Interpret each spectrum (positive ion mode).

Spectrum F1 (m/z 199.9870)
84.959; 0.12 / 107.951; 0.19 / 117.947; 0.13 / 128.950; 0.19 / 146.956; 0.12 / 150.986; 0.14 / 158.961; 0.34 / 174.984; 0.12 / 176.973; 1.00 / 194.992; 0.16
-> Reads as inorganic or metal-containing ion. This scan alone may not settle the call. Confidence 0.75. RT = 140 s

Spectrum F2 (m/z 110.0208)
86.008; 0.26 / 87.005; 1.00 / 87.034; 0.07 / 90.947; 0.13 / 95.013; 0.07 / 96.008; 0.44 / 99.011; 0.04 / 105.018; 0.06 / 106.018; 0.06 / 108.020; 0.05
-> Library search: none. Formula: undetermined. RT = 142 s

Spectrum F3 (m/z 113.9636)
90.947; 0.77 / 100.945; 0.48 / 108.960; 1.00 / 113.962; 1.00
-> Likely iron adduct ion: FeC2H4NO+. Confidence 0.95. RT = 144 s

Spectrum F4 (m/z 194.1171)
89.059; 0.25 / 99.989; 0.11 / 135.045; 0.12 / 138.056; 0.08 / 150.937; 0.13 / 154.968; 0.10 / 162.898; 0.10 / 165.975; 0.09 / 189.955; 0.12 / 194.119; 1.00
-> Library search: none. Formula: undetermined. RT = 165 s

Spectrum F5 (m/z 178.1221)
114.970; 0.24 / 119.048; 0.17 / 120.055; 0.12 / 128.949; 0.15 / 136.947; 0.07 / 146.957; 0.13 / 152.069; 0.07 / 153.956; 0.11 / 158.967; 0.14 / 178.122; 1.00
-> The ion is C11H16NO+. This scan alone may not settle the call. RT = 173 s

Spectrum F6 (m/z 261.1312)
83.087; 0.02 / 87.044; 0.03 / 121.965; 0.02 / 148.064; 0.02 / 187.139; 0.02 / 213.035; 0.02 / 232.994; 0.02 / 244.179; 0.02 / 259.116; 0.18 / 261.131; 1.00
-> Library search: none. Formula: undetermined. RT = 178 s

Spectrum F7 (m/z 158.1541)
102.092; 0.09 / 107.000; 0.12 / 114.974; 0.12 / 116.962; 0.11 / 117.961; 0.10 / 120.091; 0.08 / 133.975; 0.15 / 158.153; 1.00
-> Best ion formula, uncertain: C9H20NO+. RT = 180 s

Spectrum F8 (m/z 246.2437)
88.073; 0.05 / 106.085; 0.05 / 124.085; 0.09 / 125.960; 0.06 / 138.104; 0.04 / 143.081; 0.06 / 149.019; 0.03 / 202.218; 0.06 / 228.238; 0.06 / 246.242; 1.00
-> Best ion formula, uncertain: C14H32NO2+. RT = 182 s

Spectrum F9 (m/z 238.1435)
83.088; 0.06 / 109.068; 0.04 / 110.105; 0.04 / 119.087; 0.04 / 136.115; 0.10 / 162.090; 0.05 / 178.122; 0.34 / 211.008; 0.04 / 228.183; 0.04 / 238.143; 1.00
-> Best ion formula, uncertain: C13H20NO3+. RT = 189 s

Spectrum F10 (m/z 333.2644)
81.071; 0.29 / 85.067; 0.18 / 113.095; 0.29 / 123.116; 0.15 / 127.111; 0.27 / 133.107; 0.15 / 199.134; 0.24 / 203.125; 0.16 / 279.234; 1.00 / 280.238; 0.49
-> Best ion formula, uncertain: C18H37O5+. RT = 197 s

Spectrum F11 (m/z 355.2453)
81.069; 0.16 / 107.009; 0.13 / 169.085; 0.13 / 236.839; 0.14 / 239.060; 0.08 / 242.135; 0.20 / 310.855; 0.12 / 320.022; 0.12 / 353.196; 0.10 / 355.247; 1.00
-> The ion is C18H36NaO5+. This ion alone may not settle the call. RT = 198 s

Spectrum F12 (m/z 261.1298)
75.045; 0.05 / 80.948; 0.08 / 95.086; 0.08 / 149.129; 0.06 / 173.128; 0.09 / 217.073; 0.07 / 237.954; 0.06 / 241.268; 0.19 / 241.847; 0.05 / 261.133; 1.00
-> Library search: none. Formula: undetermined. RT = 205 s

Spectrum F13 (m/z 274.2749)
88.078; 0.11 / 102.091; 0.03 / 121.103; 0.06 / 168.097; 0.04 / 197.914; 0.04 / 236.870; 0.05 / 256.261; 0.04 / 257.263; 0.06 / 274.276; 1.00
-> Best ion formula, uncertain: C16H36NO2+. RT = 222 s

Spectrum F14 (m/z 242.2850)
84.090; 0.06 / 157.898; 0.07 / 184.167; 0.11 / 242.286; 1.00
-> Best ion formula, uncertain: C16H36N+. RT = 232 s

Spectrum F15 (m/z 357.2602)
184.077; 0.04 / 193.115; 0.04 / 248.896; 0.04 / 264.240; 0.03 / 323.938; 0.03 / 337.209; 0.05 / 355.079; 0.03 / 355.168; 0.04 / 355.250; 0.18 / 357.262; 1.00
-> Best ion formula, uncertain: C18H38NaO5+. This ion alone may not settle the call. RT = 246 s

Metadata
MS platform: maXis
Study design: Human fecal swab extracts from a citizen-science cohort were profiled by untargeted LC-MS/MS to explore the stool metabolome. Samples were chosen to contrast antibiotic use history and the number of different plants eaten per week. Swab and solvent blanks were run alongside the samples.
Run type: blank
Project: AMG 500 09202016
